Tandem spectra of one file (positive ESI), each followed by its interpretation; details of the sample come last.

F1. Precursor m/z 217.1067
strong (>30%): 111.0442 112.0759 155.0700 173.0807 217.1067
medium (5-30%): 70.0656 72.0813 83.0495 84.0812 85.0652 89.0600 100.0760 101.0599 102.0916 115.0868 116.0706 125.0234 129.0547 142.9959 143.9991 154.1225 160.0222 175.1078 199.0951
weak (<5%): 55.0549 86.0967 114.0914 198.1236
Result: Fragments with one fitting formula: 173.0807 C8H13O4+, 155.0700 C8H11O3+, 154.1225 C9H16NO+, 129.0547 C6H9O3+, 115.0868 C5H11N2O+, 112.0759 C6H10NO+, 111.0442 C6H7O2+, 101.0599 C5H9O2+, 100.0760 C5H10NO+, 89.0600 C4H9O2+, 85.0652 C5H9O+, 84.0812 C5H10N+, 83.0495 C5H7O+, 70.0656 C4H8N+. Often a marker: 89.0600 (polyethylene glycol unit), 84.0812 (lysine or pipecolate immonium); isomers are possible. No formula scored well. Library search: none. It comes off at 330 s.

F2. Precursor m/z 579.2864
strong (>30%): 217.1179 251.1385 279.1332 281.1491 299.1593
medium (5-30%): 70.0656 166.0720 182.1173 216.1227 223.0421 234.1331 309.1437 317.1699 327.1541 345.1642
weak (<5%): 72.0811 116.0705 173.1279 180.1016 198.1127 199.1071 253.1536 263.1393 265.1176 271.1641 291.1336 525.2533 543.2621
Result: Fragments with one fitting formula: 166.0720 C6H8N5O+, 70.0656 C4H8N+. Often a marker: 70.0656 (proline immonium); isomers are possible. No formula scored well. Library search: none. It comes off at 336 s.

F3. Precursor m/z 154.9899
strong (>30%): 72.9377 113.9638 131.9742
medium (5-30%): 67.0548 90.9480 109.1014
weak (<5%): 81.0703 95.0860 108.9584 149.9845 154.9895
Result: Likely inorganic or metal-containing ion. Confidence 0.80. It comes off at 333 s.

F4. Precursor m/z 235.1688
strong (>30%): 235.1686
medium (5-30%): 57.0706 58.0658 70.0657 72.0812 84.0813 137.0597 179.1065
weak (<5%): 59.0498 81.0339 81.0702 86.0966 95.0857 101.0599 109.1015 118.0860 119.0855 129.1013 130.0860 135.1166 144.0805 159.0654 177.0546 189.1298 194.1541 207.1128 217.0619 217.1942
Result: Precursor loses C4H8 to 179.1065. Fragments with one fitting formula: 137.0597 C8H9O2+, 135.1166 C10H15+, 119.0855 C9H11+, 109.1015 C8H13+, 101.0599 C5H9O2+, 95.0857 C7H11+, 86.0966 C5H12N+, 81.0702 C6H9+, 81.0339 C5H5O+, 72.0812 C4H10N+. Often a marker: 86.0966 (leucine or isoleucine immonium); isomers are possible. No formula scored well. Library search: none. It comes off at 331 s.

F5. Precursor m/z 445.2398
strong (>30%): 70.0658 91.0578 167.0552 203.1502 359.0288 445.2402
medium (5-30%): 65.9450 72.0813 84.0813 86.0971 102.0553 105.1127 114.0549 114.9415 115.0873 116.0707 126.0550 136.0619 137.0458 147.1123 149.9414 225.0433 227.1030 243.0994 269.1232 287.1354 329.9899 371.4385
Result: Best ion formula, uncertain: C18H33N6O7+. The call may need more than this one scan. Confidence 0.70. It comes off at 334 s.
Fragment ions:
  445.2402 precursor
  287.1354 C11H19N4O5+
  243.0994 C11H11N6O+
  203.1502 C8H19N4O2+
  167.0552 C5H11O6+
  147.1123 C6H15N2O2+
  137.0458 C5H5N4O+
  136.0619 C5H6N5+
  126.0550 C6H8NO2+
  116.0707 C5H10NO2+
  115.0873 C5H11N2O+
  114.0549 C5H8NO2+
  102.0553 C4H8NO2+
  86.0971 C5H12N+
  84.0813 C5H10N+
  72.0813 C4H10N+
  70.0658 C4H8N+

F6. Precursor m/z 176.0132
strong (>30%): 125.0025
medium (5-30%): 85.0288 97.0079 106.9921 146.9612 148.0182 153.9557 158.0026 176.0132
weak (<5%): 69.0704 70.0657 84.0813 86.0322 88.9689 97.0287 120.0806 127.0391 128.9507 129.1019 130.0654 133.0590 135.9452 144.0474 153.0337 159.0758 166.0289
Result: Precursor loses H2O to 158.0026. Fragments with one fitting formula: 85.0288 C4H5O2+. No formula scored well. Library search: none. It comes off at 335 s.

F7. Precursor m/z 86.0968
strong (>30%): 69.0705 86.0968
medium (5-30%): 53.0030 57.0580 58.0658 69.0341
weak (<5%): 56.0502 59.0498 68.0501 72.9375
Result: Precursor loses NH3 to 69.0705, C2H4 to 58.0658. No formula scored well. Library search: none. It comes off at 328 s.

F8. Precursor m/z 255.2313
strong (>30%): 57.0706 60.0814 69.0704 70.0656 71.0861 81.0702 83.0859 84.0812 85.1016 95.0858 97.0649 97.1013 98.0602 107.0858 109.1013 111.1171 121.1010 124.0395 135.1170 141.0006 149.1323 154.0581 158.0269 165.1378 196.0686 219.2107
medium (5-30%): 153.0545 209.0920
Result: Precursor loses 2 H2O to 219.2107. Fragments with one fitting formula: 111.1171 C8H15+, 109.1013 C8H13+, 97.1013 C7H13+, 97.0649 C6H9O+, 95.0858 C7H11+, 85.1016 C6H13+, 83.0859 C6H11+, 81.0702 C6H9+. No formula scored well. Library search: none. It comes off at 334 s.

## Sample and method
Species: Mus musculus
Study design: Study of the effect of hyperoside (hyperin) on lipid metabolism in high-fat diet fed mice, using a multi-omics strategy including metabolomics, transcriptomics and gut flora analysis.
Sample metadata: treatment: high-fat diet
Project: The effect of Hyperoside in High-fat Fed mus on Metabolism
Tags: hyperin, intestinal flora, transcriptomics, metabolomics
Repository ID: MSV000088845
